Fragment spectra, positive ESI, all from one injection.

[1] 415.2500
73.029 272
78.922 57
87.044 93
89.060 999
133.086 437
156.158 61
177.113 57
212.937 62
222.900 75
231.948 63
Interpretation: Ranked ion formulas (unconfirmed): C22H39O5S+ (68% of fragment height). Low-mass fragments fit 133.086 C6H13O3+, 89.060 C4H9O2+, 87.044 C4H7O2+, 73.029 C3H5O2+. tR 390 s.

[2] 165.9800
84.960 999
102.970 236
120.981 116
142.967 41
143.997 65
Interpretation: Reads as inorganic or metal-containing ion. (p = 0.80). tR 394 s.

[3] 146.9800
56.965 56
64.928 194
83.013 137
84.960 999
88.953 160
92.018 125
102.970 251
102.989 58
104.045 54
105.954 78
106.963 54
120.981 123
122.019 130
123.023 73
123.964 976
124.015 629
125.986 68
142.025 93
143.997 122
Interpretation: Reads as inorganic or metal-containing ion. (p = 0.80). tR 385 s.

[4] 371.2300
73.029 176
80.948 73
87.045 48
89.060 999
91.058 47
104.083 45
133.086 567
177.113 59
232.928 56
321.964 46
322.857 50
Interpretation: Tentatively Octaethylene glycol, OCCOCCOCCOCCOCCOCCOCCOCCO (C16H34O9, [M+H]+). (p = 0.65). tR 386 s.
Annotated peaks: 73.029: C3H5O2+; 87.045: C4H7O2+; 89.060: C4H9O2+; 133.086: C6H13O3+; 177.113: C8H17O4+
Possible structures for C16H34O9 [M+H]+ (probability): Octaethylene glycol, OCCOCCOCCOCCOCCOCCOCCOCCO (0.65); something else (0.35)

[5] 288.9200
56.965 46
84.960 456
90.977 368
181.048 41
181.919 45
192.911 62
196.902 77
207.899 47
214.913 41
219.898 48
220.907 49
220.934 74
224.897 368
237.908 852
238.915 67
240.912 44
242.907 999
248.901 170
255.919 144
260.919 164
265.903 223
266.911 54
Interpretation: Reads as inorganic or metal-containing ion. (p = 0.80). tR 388 s.

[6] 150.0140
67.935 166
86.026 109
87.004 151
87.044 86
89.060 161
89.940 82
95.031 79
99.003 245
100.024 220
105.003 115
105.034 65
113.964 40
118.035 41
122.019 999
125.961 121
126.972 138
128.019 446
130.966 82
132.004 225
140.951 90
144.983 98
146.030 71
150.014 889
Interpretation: Reads as inorganic or metal-containing ion. A better scan would help confirm this. (p = 0.78). tR 392 s.

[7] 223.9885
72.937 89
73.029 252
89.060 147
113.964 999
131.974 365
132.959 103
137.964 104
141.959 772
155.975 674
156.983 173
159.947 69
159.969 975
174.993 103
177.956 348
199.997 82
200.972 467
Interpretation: Reads as inorganic or metal-containing ion. (p = 0.80). tR 389 s.

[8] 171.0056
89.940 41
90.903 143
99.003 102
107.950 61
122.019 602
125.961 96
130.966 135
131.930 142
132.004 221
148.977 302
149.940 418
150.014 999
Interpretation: Reads as inorganic or metal-containing ion. A better scan would help confirm this. (p = 0.78). tR 390 s.

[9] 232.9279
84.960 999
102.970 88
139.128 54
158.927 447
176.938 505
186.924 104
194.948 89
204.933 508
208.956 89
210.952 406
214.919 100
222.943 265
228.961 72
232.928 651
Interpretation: Reads as inorganic or metal-containing ion. (p = 0.80). tR 386 s.

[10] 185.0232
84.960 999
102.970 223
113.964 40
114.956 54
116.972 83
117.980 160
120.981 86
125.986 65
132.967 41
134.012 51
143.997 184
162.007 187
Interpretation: Likely calcium adduct ion: CaC5H9N2O3+. (p = 0.93). tR 385 s.

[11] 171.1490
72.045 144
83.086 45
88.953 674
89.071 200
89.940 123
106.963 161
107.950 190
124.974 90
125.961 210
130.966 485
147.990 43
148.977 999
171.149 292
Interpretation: Tentative composition C9H19N2O+. A better scan would help confirm this. Much of the strong signal is not assigned to this ion. tR 391 s.

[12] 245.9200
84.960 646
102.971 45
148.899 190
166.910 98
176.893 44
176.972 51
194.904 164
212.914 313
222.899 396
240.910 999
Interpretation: Reads as inorganic or metal-containing ion. (p = 0.80). tR 383 s.

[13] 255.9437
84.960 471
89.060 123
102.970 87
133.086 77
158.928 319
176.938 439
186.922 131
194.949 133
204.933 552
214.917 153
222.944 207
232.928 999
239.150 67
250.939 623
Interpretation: Reads as inorganic or metal-containing ion. (p = 0.80). tR 394 s.

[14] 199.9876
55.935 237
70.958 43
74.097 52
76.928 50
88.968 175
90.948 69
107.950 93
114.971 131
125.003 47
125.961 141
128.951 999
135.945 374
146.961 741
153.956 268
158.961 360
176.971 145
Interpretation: Reads as inorganic or metal-containing ion. (p = 0.80). tR 388 s.

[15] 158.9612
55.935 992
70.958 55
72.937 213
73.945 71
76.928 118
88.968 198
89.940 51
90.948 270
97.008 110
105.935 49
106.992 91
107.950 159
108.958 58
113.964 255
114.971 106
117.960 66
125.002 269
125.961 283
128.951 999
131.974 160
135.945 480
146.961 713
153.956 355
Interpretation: Reads as inorganic or metal-containing ion. (p = 0.80). tR 389 s.

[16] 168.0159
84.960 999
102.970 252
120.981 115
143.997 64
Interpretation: Reads as inorganic or metal-containing ion. (p = 0.80). tR 391 s.

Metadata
MS platform: Q Exactive
Study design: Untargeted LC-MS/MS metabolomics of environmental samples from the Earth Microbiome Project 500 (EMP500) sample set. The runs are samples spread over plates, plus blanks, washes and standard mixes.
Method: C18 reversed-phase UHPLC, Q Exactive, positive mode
Run type: blank
Dataset: EMP 500 Metabolomics
